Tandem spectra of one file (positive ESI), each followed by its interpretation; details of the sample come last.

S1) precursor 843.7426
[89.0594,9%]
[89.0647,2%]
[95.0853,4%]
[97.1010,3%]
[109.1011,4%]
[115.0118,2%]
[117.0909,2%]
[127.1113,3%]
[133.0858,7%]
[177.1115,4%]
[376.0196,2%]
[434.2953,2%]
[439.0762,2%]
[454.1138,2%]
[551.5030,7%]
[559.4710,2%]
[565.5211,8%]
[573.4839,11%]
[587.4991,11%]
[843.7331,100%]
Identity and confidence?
Low-mass fragments fit 133.0858 C6H13O3+, 117.0909 C6H13O2+, 109.1011 C8H13+, 97.1010 C7H13+, 95.0853 C7H11+, 89.0594 C4H9O2+. RT 11.8 min.

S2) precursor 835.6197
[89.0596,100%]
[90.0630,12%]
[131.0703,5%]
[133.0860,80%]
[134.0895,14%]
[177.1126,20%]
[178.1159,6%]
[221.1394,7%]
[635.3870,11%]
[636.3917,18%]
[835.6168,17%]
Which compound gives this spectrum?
Tentative composition C41H88NO15+. What was isolated is the M+1 isotope of that ion. Estimated probability 0.69. RT 11.8 min.

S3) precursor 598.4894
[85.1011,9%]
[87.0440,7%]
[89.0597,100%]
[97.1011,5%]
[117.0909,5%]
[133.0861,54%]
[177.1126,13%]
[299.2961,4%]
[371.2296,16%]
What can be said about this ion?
Tentatively CCCCCCCCCCCCCCCOCCOCCOCCOCCOCCOCCOCCOCCO or a related isomer (C31H64O9, [M+NH4]+). Class: Organooxygen compounds. Estimated probability 0.68. RT 11.8 min.
Structure candidates for C31H64O9 [M+NH4]+, most likely first: CCCCCCCCCCCCCCCOCCOCCOCCOCCOCCOCCOCCOCCO: 68% | other: 32%
Peak formulas, by exact mass: m/z 85.1011 C6H13+ | m/z 87.0440 C4H7O2+ | m/z 97.1011 C7H13+ | m/z 117.0909 C6H13O2+

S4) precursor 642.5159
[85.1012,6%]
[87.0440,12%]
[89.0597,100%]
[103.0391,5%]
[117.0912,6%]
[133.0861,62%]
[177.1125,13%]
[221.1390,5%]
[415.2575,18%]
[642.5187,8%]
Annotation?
Likely formula C33H68O10 ([M+NH4]+, ion C33H72NO10+). Estimated probability 0.86. RT 11.8 min.
Structure candidates for C33H68O10 [M+NH4]+, most likely first: CCCCCCCCCCCCCCCOCCOCCOCCOCCOCCOCCOCCOCCOCCO: 46% | CCCCCCCCCCCCCC(C)OCCOCCOCCOCCOCCOCCOCCOCCOCCO (in silico): 3% | other: 51%
Peak formulas, by exact mass: m/z 85.1012 C6H13+ | m/z 87.0440 C4H7O2+ | m/z 89.0597 C4H9O2+ | m/z 103.0391 C4H7O3+ | m/z 117.0912 C6H13O2+ | m/z 133.0861 C6H13O3+ | m/z 177.1125 C8H17O4+ | m/z 221.1390 C10H21O5+ | m/z 642.5187 C33H72NO10+ (precursor)

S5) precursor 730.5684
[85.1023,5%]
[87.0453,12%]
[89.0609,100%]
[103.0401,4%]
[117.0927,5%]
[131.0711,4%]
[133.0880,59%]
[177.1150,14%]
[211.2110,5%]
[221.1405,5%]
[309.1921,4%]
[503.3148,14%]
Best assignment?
Tentative composition C37H80NO12+. RT 11.7 min.

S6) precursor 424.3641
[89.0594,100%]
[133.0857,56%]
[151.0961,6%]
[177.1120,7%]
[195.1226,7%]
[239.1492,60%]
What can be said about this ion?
[M+NH4]+ of C22H46O6; probably Laureth-5, CCCCCCCCCCCCOCCOCCOCCOCCOCCO or a near isomer. Class: Organooxygen compounds. Estimated probability 0.78. RT 11.7 min.
Structure candidates for C22H46O6 [M+NH4]+, most likely first: Laureth-5, CCCCCCCCCCCCOCCOCCOCCOCCOCCO: 24% | CCCCCCCCCCC(C)OCCOCCOCCOCCOCCO: 17% | CCCCCCCCCC(CC)OCCOCCOCCOCCOCCO: 9% | CCCCCCCC(CCCC)OCCOCCOCCOCCOCCO: 4% | other: 46%
Peak formulas, by exact mass: m/z 151.0961 C6H15O4+ | m/z 195.1226 C8H19O5+ | m/z 239.1492 C10H23O6+

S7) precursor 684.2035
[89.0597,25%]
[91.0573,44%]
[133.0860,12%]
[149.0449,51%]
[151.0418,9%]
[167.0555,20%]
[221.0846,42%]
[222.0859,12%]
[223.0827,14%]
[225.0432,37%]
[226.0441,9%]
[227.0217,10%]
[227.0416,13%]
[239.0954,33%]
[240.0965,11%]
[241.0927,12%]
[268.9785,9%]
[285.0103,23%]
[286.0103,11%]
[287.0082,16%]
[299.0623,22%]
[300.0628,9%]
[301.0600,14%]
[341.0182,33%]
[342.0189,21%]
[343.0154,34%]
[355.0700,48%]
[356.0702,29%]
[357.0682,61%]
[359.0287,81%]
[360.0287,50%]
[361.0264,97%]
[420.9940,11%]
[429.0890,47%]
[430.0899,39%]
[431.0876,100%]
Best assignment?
Reads as siloxane background ion. A better scan would help confirm this. Estimated probability 0.93. RT 11.8 min.

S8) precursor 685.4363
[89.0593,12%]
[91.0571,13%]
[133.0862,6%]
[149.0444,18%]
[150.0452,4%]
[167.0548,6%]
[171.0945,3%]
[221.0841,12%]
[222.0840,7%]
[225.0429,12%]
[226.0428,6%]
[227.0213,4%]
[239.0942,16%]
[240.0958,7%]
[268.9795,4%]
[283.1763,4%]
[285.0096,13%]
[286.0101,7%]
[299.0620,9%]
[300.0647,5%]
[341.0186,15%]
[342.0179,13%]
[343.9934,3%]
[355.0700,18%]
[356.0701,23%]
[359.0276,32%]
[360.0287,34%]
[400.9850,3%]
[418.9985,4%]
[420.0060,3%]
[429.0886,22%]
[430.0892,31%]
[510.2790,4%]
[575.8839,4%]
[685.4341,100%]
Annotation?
Reads as siloxane background ion. Estimated probability 0.95. RT 11.7 min.

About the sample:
Sample origin: Burkholderia
Acquired on: Orbitrap ID-X
Extract: butanol
Medium: 2S4G
Method: Orbitrap ID-X LC-MS/MS
Title: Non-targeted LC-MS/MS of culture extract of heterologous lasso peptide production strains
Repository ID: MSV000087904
